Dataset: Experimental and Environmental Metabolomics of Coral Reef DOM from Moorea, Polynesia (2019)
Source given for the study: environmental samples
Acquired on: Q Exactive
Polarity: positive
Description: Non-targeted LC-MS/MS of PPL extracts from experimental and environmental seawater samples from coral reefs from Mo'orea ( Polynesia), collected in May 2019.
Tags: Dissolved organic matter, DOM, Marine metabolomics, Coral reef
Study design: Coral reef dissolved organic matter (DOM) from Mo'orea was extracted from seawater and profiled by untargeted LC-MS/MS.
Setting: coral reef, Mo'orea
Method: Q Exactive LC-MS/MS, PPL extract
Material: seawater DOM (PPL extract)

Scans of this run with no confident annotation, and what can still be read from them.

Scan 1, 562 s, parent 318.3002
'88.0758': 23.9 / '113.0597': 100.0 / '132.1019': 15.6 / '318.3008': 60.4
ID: Ion formula probably C18H40NO3+. A better scan would help confirm this. (p = 0.84).
Fragment ions: m/z 318.3008 precursor | m/z 132.1019 C6H14NO2+ | m/z 113.0597 C6H9O2+ | m/z 88.0758 C4H10NO+

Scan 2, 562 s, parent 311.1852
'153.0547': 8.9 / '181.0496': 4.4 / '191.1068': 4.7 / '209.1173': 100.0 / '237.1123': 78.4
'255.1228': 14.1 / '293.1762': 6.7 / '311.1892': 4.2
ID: Ion C17H27O5+, likely [M+H]+ of C17H26O5; structure open. (p = 0.83).
Fragment ions: m/z 255.1228 C13H19O5+ | m/z 237.1123 C13H17O4+ | m/z 209.1173 C12H17O3+ | m/z 191.1068 C12H15O2+ | m/z 181.0496 C9H9O4+ | m/z 153.0547 C8H9O3+

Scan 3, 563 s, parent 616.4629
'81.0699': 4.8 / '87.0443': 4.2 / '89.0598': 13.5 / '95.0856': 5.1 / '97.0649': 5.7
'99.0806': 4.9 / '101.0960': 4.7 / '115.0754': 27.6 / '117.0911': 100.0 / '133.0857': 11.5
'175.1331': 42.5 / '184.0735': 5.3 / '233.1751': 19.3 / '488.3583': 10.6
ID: [M+NH4]+ of C30H62O11; probably PPG (10), CC(O)COC(C)COC(C)COC(C)COC(C)COC(C)COC(C)COC(C)COC(C)COC(C)CO or a near isomer. Likely class: Organooxygen compounds. (p = 0.86).
Fragment ions: m/z 233.1751 C12H25O4+ | m/z 175.1331 C9H19O3+ | m/z 133.0857 C6H13O3+ | m/z 117.0911 C6H13O2+ | m/z 115.0754 C6H11O2+ | m/z 101.0960 C6H13O+ | m/z 99.0806 C6H11O+ | m/z 97.0649 C6H9O+ | m/z 95.0856 C7H11+ | m/z 89.0598 C4H9O2+ | m/z 87.0443 C4H7O2+ | m/z 81.0699 C6H9+
Chance of each structure for C30H62O11 [M+NH4]+: 0.46 PPG (10), CC(O)COC(C)COC(C)COC(C)COC(C)COC(C)COC(C)COC(C)COC(C)COC(C)CO | 0.05 CC(O)COC(C)COC(C)COC(C)COC(C)COCC(C)OCC(C)OCC(C)OCC(C)OCC(C)O | 0.49 other

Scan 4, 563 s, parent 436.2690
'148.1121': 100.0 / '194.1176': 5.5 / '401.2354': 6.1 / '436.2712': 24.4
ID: Ion formula probably C24H38NO6+. (p = 0.52).
Fragment ions: m/z 436.2712 precursor | m/z 194.1176 C11H16NO2+ | m/z 148.1121 C10H14N+

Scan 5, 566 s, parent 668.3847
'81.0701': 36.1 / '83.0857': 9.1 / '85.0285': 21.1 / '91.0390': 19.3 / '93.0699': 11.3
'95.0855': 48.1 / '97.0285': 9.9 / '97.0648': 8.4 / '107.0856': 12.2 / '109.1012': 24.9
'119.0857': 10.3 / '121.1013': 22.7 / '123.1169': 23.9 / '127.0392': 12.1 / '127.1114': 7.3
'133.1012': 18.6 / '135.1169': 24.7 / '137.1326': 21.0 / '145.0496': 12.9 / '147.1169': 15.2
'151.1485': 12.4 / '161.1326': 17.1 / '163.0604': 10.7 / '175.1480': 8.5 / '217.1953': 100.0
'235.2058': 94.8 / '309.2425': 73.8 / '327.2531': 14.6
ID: Ion formula probably C31H58NO14+.
Fragment ions: m/z 327.2531 C19H35O4+ | m/z 309.2425 C19H33O3+ | m/z 235.2058 C16H27O+ | m/z 217.1953 C16H25+ | m/z 175.1480 C13H19+ | m/z 163.0604 C6H11O5+ | m/z 161.1326 C12H17+ | m/z 151.1485 C11H19+ | m/z 147.1169 C11H15+ | m/z 145.0496 C6H9O4+ | m/z 137.1326 C10H17+ | m/z 135.1169 C10H15+ | m/z 133.1012 C10H13+ | m/z 127.1114 C8H15O+ | m/z 127.0392 C6H7O3+ | m/z 123.1169 C9H15+ | m/z 121.1013 C9H13+ | m/z 119.0857 C9H11+ | m/z 109.1012 C8H13+ | m/z 107.0856 C8H11+ | m/z 97.0648 C6H9O+ | m/z 97.0285 C5H5O2+ | m/z 95.0855 C7H11+ | m/z 93.0699 C7H9+ | m/z 91.0390 C3H7O3+ | m/z 85.0285 C4H5O2+ | m/z 83.0857 C6H11+ | m/z 81.0701 C6H9+

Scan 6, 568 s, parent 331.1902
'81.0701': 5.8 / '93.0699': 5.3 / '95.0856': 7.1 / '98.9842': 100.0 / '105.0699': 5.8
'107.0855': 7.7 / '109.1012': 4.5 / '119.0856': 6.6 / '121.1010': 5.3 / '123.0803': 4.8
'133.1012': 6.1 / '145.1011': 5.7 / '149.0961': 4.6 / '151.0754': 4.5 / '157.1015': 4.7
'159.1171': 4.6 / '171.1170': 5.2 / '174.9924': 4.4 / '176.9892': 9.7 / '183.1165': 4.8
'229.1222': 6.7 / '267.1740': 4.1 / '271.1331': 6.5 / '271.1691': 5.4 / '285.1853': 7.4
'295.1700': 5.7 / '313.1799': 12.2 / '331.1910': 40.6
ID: Ion formula C20H27O4+; adduct and structure open. Much of the strong signal is not assigned to this ion.

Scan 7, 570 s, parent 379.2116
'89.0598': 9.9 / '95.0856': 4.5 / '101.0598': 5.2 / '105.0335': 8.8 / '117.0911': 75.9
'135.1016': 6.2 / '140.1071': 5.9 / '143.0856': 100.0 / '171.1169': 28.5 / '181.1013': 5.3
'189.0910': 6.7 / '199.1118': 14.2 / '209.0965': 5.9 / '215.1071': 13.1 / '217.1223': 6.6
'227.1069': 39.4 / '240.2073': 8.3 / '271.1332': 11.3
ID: Ion C21H31O6+, likely [M+H]+ of C21H30O6; structure open. (p = 0.72).
Fragment ions: m/z 217.1223 C14H17O2+ | m/z 215.1071 C14H15O2+ | m/z 199.1118 C14H15O+ | m/z 189.0910 C12H13O2+ | m/z 181.1013 C14H13+ | m/z 171.1169 C13H15+ | m/z 143.0856 C11H11+ | m/z 135.1016 C6H15O3+ | m/z 117.0911 C6H13O2+ | m/z 105.0335 C7H5O+ | m/z 101.0598 C5H9O2+ | m/z 95.0856 C7H11+

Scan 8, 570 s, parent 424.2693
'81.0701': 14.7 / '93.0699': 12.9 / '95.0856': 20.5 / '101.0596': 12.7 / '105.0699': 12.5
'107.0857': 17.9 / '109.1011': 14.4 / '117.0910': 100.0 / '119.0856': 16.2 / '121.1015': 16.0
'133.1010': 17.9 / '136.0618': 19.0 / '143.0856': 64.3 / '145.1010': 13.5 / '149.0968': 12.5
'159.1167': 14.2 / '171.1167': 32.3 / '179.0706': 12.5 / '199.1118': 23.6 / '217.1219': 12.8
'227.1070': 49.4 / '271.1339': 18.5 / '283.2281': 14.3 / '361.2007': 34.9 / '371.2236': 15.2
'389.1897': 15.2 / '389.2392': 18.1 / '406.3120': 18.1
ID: Ion C23H38NO6+, likely [M+NH4]+ of C23H34O6; structure open. (p = 0.85).
Fragment ions: m/z 361.2007 C21H29O5+ | m/z 227.1070 C15H15O2+ | m/z 217.1219 C14H17O2+ | m/z 199.1118 C14H15O+ | m/z 179.0706 C10H11O3+ | m/z 171.1167 C13H15+ | m/z 159.1167 C12H15+ | m/z 149.0968 C10H13O+ | m/z 145.1010 C11H13+ | m/z 143.0856 C11H11+ | m/z 133.1010 C10H13+ | m/z 121.1015 C9H13+ | m/z 119.0856 C9H11+ | m/z 117.0910 C6H13O2+ | m/z 109.1011 C8H13+ | m/z 107.0857 C8H11+ | m/z 105.0699 C8H9+ | m/z 101.0596 C5H9O2+ | m/z 95.0856 C7H11+ | m/z 93.0699 C7H9+ | m/z 81.0701 C6H9+

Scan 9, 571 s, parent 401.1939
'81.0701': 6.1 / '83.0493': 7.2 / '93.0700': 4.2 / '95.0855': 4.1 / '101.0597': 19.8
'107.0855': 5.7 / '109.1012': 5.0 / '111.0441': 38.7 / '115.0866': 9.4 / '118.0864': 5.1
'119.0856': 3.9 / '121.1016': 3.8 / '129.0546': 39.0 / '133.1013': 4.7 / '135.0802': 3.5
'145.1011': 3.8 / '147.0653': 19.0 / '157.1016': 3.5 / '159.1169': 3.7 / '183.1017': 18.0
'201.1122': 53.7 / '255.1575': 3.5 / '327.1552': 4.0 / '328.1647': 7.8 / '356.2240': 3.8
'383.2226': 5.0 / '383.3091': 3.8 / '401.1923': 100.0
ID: Ion C21H30NaO6+, likely [M+Na]+ of C21H30O6; structure open. (p = 0.77).
Fragment ions: m/z 401.1923 precursor | m/z 328.1647 C18H25NaO4+• | m/z 255.1575 C12H24NaO4+ | m/z 201.1122 C10H17O4+ | m/z 183.1017 C10H15O3+ | m/z 159.1169 C12H15+ | m/z 157.1016 C12H13+ | m/z 147.0653 C6H11O4+ | m/z 145.1011 C11H13+ | m/z 135.0802 C9H11O+ | m/z 133.1013 C10H13+ | m/z 129.0546 C6H9O3+ | m/z 121.1016 C9H13+ | m/z 119.0856 C9H11+ | m/z 111.0441 C6H7O2+ | m/z 109.1012 C8H13+ | m/z 107.0855 C8H11+ | m/z 101.0597 C5H9O2+ | m/z 95.0855 C7H11+ | m/z 93.0700 C7H9+ | m/z 83.0493 C5H7O+ | m/z 81.0701 C6H9+

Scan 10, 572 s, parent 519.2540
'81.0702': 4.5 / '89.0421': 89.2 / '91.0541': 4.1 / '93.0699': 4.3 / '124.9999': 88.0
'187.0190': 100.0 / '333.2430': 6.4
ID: Ion formula probably C25H44O7PS+. (p = 0.58).
Fragment ions: m/z 333.2430 C21H33O3+ | m/z 187.0190 C4H12O4PS+ | m/z 124.9999 C2H6O4P+ | m/z 93.0699 C7H9+ | m/z 91.0541 C7H7+ | m/z 89.0421 C4H9S+ | m/z 81.0702 C6H9+

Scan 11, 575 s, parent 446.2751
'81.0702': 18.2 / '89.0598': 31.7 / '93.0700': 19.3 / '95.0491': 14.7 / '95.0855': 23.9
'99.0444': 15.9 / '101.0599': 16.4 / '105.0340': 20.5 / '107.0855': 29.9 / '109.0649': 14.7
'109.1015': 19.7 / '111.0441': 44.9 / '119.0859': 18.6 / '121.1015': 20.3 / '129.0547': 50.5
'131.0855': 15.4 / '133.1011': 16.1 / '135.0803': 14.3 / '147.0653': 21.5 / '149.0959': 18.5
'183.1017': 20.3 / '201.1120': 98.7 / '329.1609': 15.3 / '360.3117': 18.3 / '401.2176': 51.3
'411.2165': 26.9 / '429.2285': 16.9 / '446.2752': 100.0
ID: Ion C22H40NO8+, likely [M+NH4]+ of C22H36O8; structure open. (p = 0.89).
Fragment ions: m/z 446.2752 precursor | m/z 401.2176 C20H33O8+ | m/z 201.1120 C10H17O4+ | m/z 183.1017 C10H15O3+ | m/z 149.0959 C10H13O+ | m/z 147.0653 C6H11O4+ | m/z 135.0803 C9H11O+ | m/z 133.1011 C10H13+ | m/z 131.0855 C10H11+ | m/z 129.0547 C6H9O3+ | m/z 121.1015 C9H13+ | m/z 119.0859 C9H11+ | m/z 111.0441 C6H7O2+ | m/z 109.1015 C8H13+ | m/z 109.0649 C7H9O+ | m/z 107.0855 C8H11+ | m/z 105.0340 C7H5O+ | m/z 101.0599 C5H9O2+ | m/z 99.0444 C5H7O2+ | m/z 95.0855 C7H11+ | m/z 95.0491 C6H7O+ | m/z 93.0700 C7H9+ | m/z 89.0598 C4H9O2+ | m/z 81.0702 C6H9+

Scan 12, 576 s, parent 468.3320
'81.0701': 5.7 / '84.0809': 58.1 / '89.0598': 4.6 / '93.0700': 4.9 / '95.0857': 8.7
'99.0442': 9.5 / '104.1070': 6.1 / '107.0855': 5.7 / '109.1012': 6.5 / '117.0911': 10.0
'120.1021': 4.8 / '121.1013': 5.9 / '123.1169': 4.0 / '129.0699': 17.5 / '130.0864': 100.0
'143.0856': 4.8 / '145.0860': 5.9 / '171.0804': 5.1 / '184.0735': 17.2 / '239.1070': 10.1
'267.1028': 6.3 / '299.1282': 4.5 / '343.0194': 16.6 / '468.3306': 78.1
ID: Ion formula probably C26H46NO6+. Another ion of the same compound would help confirm this. (p = 0.59).
Fragment ions: m/z 468.3306 precursor | m/z 239.1070 C16H15O2+ | m/z 184.0735 C9H12O4+• | m/z 171.0804 C12H11O+ | m/z 145.0860 C7H13O3+ | m/z 143.0856 C11H11+ | m/z 130.0864 C6H12NO2+ | m/z 129.0699 C10H9+ | m/z 123.1169 C9H15+ | m/z 121.1013 C9H13+ | m/z 120.1021 C5H14NO2+ | m/z 117.0911 C6H13O2+ | m/z 109.1012 C8H13+ | m/z 107.0855 C8H11+ | m/z 104.1070 C5H14NO+ | m/z 99.0442 C5H7O2+ | m/z 95.0857 C7H11+ | m/z 93.0700 C7H9+ | m/z 84.0809 C5H10N+ | m/z 81.0701 C6H9+

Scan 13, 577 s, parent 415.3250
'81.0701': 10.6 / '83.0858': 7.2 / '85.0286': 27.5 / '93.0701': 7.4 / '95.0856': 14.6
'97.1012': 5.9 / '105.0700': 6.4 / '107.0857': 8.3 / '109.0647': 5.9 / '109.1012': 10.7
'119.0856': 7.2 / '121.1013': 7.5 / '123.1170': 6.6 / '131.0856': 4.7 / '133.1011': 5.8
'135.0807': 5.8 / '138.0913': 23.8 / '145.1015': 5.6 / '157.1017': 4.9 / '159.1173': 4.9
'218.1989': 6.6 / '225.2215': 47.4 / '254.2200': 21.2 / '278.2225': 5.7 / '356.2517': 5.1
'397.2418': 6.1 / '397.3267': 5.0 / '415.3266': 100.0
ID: Neutral losses: C3H9N to 356.2517. By mass alone: 159.1173 C12H15+, 157.1017 C12H13+, 145.1015 C11H13+, 138.0913 C8H12NO+, 135.0807 C9H11O+, 133.1011 C10H13+, 131.0856 C10H11+, 123.1170 C9H15+, 121.1013 C9H13+, 119.0856 C9H11+, 109.1012 C8H13+, 109.0647 C7H9O+, 107.0857 C8H11+, 105.0700 C8H9+, 97.1012 C7H13+, 95.0856 C7H11+, 93.0701 C7H9+, 85.0286 C4H5O2+, 83.0858 C6H11+, 81.0701 C6H9+.

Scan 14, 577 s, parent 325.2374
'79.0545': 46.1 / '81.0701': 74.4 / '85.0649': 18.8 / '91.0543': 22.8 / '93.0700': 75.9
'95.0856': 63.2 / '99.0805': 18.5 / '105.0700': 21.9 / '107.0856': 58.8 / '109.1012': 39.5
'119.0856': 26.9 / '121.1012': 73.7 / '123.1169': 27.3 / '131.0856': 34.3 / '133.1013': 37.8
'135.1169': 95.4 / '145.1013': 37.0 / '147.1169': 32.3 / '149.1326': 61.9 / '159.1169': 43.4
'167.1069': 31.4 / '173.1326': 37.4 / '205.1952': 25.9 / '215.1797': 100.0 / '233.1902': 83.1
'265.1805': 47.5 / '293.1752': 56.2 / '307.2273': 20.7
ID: Probably MG 16:3, C19H32O4, as [M+H]+. (p = 0.87).
Fragment ions: m/z 307.2273 C19H31O3+ | m/z 265.1805 C16H25O3+ | m/z 233.1902 C16H25O+ | m/z 215.1797 C16H23+ | m/z 205.1952 C15H25+ | m/z 173.1326 C13H17+ | m/z 167.1069 C10H15O2+ | m/z 159.1169 C12H15+ | m/z 149.1326 C11H17+ | m/z 147.1169 C11H15+ | m/z 145.1013 C11H13+ | m/z 135.1169 C10H15+ | m/z 133.1013 C10H13+ | m/z 131.0856 C10H11+ | m/z 123.1169 C9H15+ | m/z 121.1012 C9H13+ | m/z 119.0856 C9H11+ | m/z 109.1012 C8H13+ | m/z 107.0856 C8H11+ | m/z 105.0700 C8H9+ | m/z 99.0805 C6H11O+ | m/z 95.0856 C7H11+ | m/z 93.0700 C7H9+ | m/z 91.0543 C7H7+ | m/z 85.0649 C5H9O+ | m/z 81.0701 C6H9+ | m/z 79.0545 C6H7+

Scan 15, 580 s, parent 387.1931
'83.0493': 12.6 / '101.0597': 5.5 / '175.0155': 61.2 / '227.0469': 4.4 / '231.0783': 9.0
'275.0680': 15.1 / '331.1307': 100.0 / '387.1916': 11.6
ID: Formula candidates: C19H32O6P+, score 0.62; C24H28NaO3+, score 0.11. Top candidate: [M+H]+ of C19H31O6P. Assuming C19H32O6P+: fragments: 331.1307 C15H24O6P+, 275.0680 C11H16O6P+, 231.0783 C10H16O4P+, 227.0469 C10H12O4P+, 175.0155 C6H8O4P+, 101.0597 C5H9O2+, 83.0493 C5H7O+. Neutral losses: C4H8 to 331.1307.

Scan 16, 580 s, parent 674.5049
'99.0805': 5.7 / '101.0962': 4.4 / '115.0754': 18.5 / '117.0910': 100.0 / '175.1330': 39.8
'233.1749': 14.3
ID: [M+NH4]+ of C33H68O12, probably PPG (11), CC(O)COC(C)COC(C)COC(C)COC(C)COC(C)COC(C)COC(C)COC(C)COC(C)COC(C)CO. Likely class: Organooxygen compounds. (p = 0.71).
Fragment ions: m/z 233.1749 C12H25O4+ | m/z 175.1330 C9H19O3+ | m/z 117.0910 C6H13O2+ | m/z 115.0754 C6H11O2+ | m/z 101.0962 C6H13O+ | m/z 99.0805 C6H11O+
Chance of each structure for C33H68O12 [M+NH4]+: 0.71 PPG (11), CC(O)COC(C)COC(C)COC(C)COC(C)COC(C)COC(C)COC(C)COC(C)COC(C)COC(C)CO | 0.29 other

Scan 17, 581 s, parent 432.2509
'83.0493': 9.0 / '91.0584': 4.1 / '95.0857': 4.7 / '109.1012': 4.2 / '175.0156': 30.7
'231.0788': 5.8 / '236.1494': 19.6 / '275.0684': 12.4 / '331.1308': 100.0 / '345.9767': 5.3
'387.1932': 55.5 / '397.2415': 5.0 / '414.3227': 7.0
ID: Formula candidates: C21H39NO6P+, score 0.29. Neutral losses: C2H7N to 387.1932. By mass alone: 83.0493 C5H7O+.

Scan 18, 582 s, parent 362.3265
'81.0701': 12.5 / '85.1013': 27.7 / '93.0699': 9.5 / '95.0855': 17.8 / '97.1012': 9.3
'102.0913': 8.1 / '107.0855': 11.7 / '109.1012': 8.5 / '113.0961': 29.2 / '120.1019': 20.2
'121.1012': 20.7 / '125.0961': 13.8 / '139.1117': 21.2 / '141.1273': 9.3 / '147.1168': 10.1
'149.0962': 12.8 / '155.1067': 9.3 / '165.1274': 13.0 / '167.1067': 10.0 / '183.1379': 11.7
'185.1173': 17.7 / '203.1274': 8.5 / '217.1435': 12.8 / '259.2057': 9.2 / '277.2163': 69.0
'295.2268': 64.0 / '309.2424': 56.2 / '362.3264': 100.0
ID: Ion C20H44NO4+, likely [M]+ of C20H44NO4; structure open. (p = 0.87).
Fragment ions: m/z 362.3264 precursor | m/z 185.1173 C10H17O3+ | m/z 183.1379 C11H19O2+ | m/z 167.1067 C10H15O2+ | m/z 165.1274 C11H17O+ | m/z 155.1067 C9H15O2+ | m/z 149.0962 C10H13O+ | m/z 147.1168 C11H15+ | m/z 141.1273 C9H17O+ | m/z 139.1117 C9H15O+ | m/z 125.0961 C8H13O+ | m/z 121.1012 C9H13+ | m/z 120.1019 C5H14NO2+ | m/z 113.0961 C7H13O+ | m/z 109.1012 C8H13+ | m/z 107.0855 C8H11+ | m/z 102.0913 C5H12NO+ | m/z 97.1012 C7H13+ | m/z 95.0855 C7H11+ | m/z 93.0699 C7H9+ | m/z 85.1013 C6H13+ | m/z 81.0701 C6H9+

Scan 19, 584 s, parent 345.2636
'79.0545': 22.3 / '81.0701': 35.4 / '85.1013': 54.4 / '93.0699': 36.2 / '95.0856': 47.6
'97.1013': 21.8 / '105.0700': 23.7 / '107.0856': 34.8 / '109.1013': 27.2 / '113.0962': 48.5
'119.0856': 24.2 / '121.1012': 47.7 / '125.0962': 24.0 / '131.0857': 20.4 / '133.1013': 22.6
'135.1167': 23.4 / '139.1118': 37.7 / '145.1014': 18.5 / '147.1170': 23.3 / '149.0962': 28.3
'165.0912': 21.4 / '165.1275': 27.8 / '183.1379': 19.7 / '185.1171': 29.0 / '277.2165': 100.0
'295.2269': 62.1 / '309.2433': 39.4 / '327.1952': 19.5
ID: A weak lead: FA 18:1;O3 methyl ester, C19H36O5, [M+H]+. (p = 0.53).
Fragment ions: m/z 309.2433 C19H33O3+ | m/z 295.2269 C18H31O3+ | m/z 277.2165 C18H29O2+ | m/z 185.1171 C10H17O3+ | m/z 183.1379 C11H19O2+ | m/z 165.1275 C11H17O+ | m/z 165.0912 C10H13O2+ | m/z 149.0962 C10H13O+ | m/z 147.1170 C11H15+ | m/z 145.1014 C11H13+ | m/z 139.1118 C9H15O+ | m/z 135.1167 C10H15+ | m/z 133.1013 C10H13+ | m/z 131.0857 C10H11+ | m/z 125.0962 C8H13O+ | m/z 121.1012 C9H13+ | m/z 119.0856 C9H11+ | m/z 113.0962 C7H13O+ | m/z 109.1013 C8H13+ | m/z 107.0856 C8H11+ | m/z 105.0700 C8H9+ | m/z 97.1013 C7H13+ | m/z 95.0856 C7H11+ | m/z 93.0699 C7H9+ | m/z 85.1013 C6H13+ | m/z 81.0701 C6H9+ | m/z 79.0545 C6H7+
